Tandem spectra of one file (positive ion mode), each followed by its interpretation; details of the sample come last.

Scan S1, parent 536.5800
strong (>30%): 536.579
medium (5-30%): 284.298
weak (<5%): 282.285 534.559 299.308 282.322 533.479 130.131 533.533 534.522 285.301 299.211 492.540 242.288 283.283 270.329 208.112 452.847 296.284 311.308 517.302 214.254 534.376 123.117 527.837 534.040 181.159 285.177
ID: Best ion formula, uncertain: C36H74NO+. RT = 14.5 min

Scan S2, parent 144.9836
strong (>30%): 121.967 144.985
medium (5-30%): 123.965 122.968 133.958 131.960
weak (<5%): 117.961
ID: Best ion formula, uncertain: C5H2N2NaS+. This scan alone may not settle the call. Some main peaks are unassigned, so the spectrum may be mixed. RT = 14.5 min

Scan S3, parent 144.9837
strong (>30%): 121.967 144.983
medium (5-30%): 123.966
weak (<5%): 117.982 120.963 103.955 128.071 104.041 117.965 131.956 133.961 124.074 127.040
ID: Likely inorganic or metal-containing ion. Estimated probability 0.80. RT = 14.5 min

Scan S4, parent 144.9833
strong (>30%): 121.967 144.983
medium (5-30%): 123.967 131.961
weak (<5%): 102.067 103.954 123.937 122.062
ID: Best ion formula, uncertain: C5H2N2NaS+. This scan alone may not settle the call. Some main peaks are unassigned, so the spectrum may be mixed. RT = 14.5 min

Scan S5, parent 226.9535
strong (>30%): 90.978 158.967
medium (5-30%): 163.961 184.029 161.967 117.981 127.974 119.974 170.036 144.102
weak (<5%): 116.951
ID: Reads as salt cluster ion (C3HO4F3Na3+). Estimated probability 0.97. RT = 14.5 min

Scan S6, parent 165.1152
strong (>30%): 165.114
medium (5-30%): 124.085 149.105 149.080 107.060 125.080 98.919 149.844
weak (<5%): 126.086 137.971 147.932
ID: The ion is C8H13N4+. This scan alone may not settle the call. RT = 14.5 min

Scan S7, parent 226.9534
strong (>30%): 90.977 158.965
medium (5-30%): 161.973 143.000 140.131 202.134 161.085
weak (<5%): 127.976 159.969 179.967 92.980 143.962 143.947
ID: Likely inorganic or metal-containing ion. Estimated probability 0.80. RT = 14.5 min

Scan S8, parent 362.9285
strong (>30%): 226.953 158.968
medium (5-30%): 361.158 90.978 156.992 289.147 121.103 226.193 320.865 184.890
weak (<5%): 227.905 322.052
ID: Likely inorganic or metal-containing ion. Estimated probability 0.80. RT = 14.6 min

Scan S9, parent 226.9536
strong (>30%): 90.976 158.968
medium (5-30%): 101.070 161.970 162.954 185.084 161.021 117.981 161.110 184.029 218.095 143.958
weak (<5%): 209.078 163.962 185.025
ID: Likely inorganic or metal-containing ion. Estimated probability 0.80. RT = 14.6 min

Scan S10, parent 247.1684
strong (>30%): 124.087 [C6H10N3+ (loss of C6H9N3)] 247.166 [C12H19N6+ precursor]
medium (5-30%): 189.116 [C10H13N4+ (loss of C2H6N2)] 190.102 212.166 206.146 90.974 135.971 166.118 165.115 [C8H13N4+ (loss of C4H6N2)] 191.084
weak (<5%): 163.909 120.080
ID: The ion is C12H19N6+. This scan alone may not settle the call. Estimated probability 0.97. RT = 14.6 min

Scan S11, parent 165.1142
strong (>30%): 165.116 [C8H13N4+ precursor]
medium (5-30%): 148.087 [C8H10N3+ (loss of NH3)] 123.092 [C7H11N2+ (loss of CH2N2)] 124.101 125.082 [C5H9N4+ (loss of C3H4)] 119.967 123.079 124.084 124.065 150.093
weak (<5%): 111.053 125.074 81.041
ID: Ion C8H13N4+, likely [M+H]+ of C8H12N4; structure open. Estimated probability 0.79. RT = 14.6 min.
Chance of each structure for C8H12N4 [M+H]+: 4,5-dimethyl-6,7-dihydro-5H-pyrrolo[2,3-d]pyrimidin-2-amine, Cc1nc(N)nc2c1C(C)CN2, p=0.16; 5,6,7,8-tetrahydroquinazoline-2,4-diamine, Nc1nc(N)c2c(n1)CCCC2, p=0.06; none of these, p=0.78

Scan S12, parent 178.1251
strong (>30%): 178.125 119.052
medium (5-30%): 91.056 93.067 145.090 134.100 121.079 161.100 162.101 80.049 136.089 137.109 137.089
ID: The ion is C11H16NO+. This scan alone may not settle the call. RT = 14.6 min

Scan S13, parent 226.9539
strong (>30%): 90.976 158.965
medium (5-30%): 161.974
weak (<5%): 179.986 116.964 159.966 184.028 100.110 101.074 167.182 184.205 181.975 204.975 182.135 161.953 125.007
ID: Likely inorganic or metal-containing ion. Estimated probability 0.80. RT = 14.6 min

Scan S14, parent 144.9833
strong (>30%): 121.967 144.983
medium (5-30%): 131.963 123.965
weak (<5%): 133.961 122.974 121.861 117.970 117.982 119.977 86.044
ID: Likely inorganic or metal-containing ion. Estimated probability 0.80. RT = 14.6 min

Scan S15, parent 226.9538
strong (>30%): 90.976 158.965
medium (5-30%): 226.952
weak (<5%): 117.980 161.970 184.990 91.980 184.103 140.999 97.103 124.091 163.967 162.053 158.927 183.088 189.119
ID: Likely inorganic or metal-containing ion. Estimated probability 0.80. RT = 14.6 min

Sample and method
Source: Mus musculus
Acquired on: maXis
This injection: extract: ethanol-water (9:1); antibiotics: none; treatment: normal chow diet; health: CD8KO; genotype: Cd8a knockout; time: 11 months; strain: C57Bl/6; method: reverse phase C18, ESI positive, maXis Impact HD; material: feces
Data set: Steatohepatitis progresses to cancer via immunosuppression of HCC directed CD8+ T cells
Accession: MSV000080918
